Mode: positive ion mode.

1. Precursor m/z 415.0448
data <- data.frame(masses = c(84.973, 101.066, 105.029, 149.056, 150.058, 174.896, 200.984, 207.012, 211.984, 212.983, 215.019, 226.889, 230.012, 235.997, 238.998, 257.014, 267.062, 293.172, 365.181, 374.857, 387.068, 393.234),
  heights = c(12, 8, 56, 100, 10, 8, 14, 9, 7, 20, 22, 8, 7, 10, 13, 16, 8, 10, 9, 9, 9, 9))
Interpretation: Tentative composition C15H16ClN4O6S+. (p = 0.55). tR 812 s.
Ranked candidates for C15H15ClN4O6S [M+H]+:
CCOC(=O)c1ccccc1S(=O)(=O)NC(=O)Nc1nc(Cl)cc(OC)n1, p=0.49
other, p=0.51
Fragment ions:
84.973 = C3HOS+
105.029 = C2H5N2O3+
149.056 = C4H9N2O4+
257.014 = C10H10ClN2O2S+ loss of C5H6N2O4

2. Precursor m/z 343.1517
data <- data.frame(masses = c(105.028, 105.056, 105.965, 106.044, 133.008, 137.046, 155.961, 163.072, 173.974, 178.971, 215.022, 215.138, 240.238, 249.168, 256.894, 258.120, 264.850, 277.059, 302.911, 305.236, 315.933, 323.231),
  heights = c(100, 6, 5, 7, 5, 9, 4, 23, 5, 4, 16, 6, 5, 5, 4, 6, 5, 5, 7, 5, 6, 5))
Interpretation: The ion is C20H23O5+. A better scan would help confirm this. Much of the strong signal is not assigned to this ion. tR 806 s.

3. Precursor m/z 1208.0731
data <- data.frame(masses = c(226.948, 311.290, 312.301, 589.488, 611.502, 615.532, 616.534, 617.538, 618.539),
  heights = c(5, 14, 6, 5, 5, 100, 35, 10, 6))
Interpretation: Tentative composition C76H144NaO8+. Another ion of the same compound would help confirm this. Much of the strong signal is not assigned to this ion. tR 795 s.

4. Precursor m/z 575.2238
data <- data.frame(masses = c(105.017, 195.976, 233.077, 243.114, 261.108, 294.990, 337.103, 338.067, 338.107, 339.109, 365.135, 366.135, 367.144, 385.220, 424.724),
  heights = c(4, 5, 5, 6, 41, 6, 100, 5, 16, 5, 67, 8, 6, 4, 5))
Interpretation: Likely formula C31H36O9 ([M+Na]+, ion C31H36NaO9+). (p = 0.77). tR 834 s.
Fragment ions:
233.077 = C11H14NaO4+
261.108 = C13H18NaO4+
337.103 = C18H18NaO5+
365.135 = C20H22NaO5+

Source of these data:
Source: Homo sapiens
Instrument: maXis
Study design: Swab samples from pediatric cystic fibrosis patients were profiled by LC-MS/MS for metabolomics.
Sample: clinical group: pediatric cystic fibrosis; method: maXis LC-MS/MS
Dataset: Pediatric CF samples
Keywords: Cystic fibrosis, pediatric
